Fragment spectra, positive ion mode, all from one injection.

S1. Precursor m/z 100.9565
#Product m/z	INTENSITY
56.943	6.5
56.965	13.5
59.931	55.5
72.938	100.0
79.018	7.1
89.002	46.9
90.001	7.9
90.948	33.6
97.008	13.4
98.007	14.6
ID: Reads as inorganic or metal-containing ion. Eluted at 725 s.

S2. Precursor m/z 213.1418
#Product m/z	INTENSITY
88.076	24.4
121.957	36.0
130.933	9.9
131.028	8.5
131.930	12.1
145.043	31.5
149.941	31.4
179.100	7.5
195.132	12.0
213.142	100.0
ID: Reads as inorganic or metal-containing ion. This scan alone may not settle the call. Eluted at 491 s.

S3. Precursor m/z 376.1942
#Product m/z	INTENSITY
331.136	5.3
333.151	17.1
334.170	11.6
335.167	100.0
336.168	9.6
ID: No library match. Formula candidates: C21H30NO3S+, score 0.75. Top candidate: [M+H]+ of C21H29NO3S. Eluted at 473 s.

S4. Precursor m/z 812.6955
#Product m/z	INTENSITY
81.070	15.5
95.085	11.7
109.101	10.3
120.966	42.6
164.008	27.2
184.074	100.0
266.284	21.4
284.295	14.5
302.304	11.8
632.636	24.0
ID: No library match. No formula scored well. Fragments with one fitting formula: 109.101 C8H13+, 95.085 C7H11+, 81.070 C6H9+. Eluted at 540 s.

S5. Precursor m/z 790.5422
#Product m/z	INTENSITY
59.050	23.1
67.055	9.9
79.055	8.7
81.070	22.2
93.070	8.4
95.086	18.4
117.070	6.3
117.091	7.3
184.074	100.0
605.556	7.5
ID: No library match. No formula scored well. Fragments with one fitting formula: 95.086 C7H11+, 93.070 C7H9+, 81.070 C6H9+, 79.055 C6H7+, 67.055 C5H7+. Eluted at 525 s.

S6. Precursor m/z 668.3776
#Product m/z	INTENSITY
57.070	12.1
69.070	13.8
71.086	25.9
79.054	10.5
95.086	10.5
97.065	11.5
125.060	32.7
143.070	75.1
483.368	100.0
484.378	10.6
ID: Tentatively the lipid PS 25:1;O2 (C31H58NO12P, [M+H]+). Eluted at 427 s.

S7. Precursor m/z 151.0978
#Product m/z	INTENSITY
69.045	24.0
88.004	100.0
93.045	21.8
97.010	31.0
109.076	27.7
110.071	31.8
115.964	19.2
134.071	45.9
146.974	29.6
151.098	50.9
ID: Tentative composition C7H11N4+. Eluted at 710 s.

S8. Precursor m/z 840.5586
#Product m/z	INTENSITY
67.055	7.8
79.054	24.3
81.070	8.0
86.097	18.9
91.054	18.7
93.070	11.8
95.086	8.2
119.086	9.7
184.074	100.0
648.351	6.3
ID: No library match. No formula scored well. Fragments with one fitting formula: 119.086 C9H11+, 93.070 C7H9+, 91.054 C7H7+, 86.097 C5H12N+, 79.054 C6H7+. Eluted at 506 s.

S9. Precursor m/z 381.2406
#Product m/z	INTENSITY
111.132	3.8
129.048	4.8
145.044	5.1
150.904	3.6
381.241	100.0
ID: Tentative composition C18H38O6P+. This ion alone may not settle the call. Eluted at 427 s.

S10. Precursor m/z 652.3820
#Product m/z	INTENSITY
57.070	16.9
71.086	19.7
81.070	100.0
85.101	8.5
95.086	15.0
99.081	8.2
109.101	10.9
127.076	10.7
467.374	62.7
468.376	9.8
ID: Tentative composition C31H59NO11P+. Eluted at 445 s.

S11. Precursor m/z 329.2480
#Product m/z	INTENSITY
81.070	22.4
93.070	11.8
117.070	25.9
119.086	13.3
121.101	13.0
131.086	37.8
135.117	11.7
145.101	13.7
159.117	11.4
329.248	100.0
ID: Likely the lipid FA 22:5;O (C22H34O3, [M+H-H2O]+). Eluted at 426 s.

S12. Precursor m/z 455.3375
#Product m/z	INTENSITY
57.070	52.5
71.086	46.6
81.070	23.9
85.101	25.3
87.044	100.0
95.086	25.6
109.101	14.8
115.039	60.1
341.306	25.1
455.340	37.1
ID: Tentative composition C26H47O6+. Eluted at 508 s.

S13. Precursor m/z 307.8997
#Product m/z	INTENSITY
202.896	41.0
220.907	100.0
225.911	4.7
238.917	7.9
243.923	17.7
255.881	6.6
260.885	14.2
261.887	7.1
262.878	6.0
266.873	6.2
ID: Reads as inorganic or metal-containing ion. Eluted at 713 s.

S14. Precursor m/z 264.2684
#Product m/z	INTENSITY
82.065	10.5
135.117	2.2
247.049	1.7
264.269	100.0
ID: Ion C18H34N+, likely [M+H]+ of C18H33N; structure open. Eluted at 612 s.

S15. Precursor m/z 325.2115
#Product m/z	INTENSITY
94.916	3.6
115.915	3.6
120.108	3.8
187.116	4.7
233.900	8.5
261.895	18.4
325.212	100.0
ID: Tentative composition C17H29N2O4+. This scan alone may not settle the call. Eluted at 473 s.

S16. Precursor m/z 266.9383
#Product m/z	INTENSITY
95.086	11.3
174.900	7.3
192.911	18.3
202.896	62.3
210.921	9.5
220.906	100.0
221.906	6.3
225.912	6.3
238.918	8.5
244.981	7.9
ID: Reads as inorganic or metal-containing ion. Eluted at 460 s.

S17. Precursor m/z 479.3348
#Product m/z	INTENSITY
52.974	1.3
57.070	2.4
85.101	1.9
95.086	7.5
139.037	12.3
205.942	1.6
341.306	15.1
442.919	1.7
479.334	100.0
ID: Tentative composition C26H48NaO6+. Eluted at 526 s.

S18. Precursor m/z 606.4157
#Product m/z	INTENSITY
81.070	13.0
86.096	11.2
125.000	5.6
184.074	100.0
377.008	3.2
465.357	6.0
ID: Tentatively the lipid PC 23:1 (C31H60NO8P, [M+H]+). This ion alone may not settle the call. Eluted at 417 s.

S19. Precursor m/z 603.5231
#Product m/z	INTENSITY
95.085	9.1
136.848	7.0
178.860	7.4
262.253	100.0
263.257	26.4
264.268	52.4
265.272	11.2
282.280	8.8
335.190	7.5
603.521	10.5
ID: Tentative composition C36H72KN2O2+. This ion alone may not settle the call. Eluted at 578 s.

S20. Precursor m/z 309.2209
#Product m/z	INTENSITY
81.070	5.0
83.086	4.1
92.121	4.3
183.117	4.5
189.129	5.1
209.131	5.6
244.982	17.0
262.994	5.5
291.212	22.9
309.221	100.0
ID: Tentative composition C22H29O+. This scan alone may not settle the call. Eluted at 440 s.

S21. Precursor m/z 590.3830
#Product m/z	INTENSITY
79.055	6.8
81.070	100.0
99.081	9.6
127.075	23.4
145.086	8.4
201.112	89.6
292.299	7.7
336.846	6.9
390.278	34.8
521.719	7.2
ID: Tentative composition C30H57NO8P+. Eluted at 427 s.

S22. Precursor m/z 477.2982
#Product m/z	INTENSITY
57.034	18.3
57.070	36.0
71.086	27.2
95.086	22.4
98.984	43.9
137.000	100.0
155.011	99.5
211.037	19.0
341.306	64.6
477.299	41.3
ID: Tentative composition C24H46O7P+. This ion alone may not settle the call. Eluted at 430 s.

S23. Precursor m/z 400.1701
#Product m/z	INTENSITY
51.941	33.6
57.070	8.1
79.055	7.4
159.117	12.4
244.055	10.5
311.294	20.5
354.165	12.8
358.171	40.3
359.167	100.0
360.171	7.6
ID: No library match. No formula scored well. Losses from the precursor: CH2O2 to 354.165. Fragments with one fitting formula: 159.117 C12H15+, 79.055 C6H7+, 57.070 C4H9+. Eluted at 469 s.

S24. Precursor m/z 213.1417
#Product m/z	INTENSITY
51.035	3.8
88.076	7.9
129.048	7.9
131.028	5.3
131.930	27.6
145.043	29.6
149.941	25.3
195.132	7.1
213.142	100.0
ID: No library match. No formula scored well. Losses from the precursor: H2O to 195.132. Eluted at 551 s.

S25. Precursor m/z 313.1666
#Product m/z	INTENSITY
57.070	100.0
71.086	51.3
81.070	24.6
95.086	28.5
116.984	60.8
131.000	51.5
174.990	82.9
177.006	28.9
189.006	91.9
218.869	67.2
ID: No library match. No formula scored well. Fragments with one fitting formula: 95.086 C7H11+, 81.070 C6H9+, 71.086 C5H11+, 57.070 C4H9+. Eluted at 493 s.

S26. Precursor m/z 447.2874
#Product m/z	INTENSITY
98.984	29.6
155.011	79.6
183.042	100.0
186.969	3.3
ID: Tentative composition C23H44O6P+. This ion alone may not settle the call. Eluted at 448 s.

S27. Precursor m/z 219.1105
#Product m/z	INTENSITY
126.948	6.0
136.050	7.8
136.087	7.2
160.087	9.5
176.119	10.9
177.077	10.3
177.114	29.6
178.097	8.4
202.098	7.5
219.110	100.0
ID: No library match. No formula scored well. Fragments with one fitting formula: 160.087 C9H10N3+. Eluted at 703 s.

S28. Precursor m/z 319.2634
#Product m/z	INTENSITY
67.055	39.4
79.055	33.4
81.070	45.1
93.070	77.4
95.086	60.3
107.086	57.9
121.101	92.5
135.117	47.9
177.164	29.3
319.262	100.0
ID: Tentatively the lipid FA 20:3;O methyl ester (C21H36O3, [M+H-H2O]+). Eluted at 453 s.

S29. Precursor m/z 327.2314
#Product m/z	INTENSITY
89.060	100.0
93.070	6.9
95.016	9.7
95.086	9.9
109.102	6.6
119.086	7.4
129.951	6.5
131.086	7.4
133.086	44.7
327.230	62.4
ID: Composition C22H31O2+; not identified further. This scan alone may not settle the call. Eluted at 441 s.

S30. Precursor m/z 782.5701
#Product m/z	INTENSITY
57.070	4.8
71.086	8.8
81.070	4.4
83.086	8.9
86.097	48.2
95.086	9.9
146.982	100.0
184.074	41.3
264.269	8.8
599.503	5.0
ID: Ion C42H82NNaO8P+, likely [M+Na]+ of C42H82NO8P; structure open. Eluted at 500 s.

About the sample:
Sample origin: Mus musculus
MS platform: Q Exactive
Preparation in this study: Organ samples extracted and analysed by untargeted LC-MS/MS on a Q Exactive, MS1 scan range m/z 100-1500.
Sex: female
Title: ABX 3D Mouse Plates 22-28
Repository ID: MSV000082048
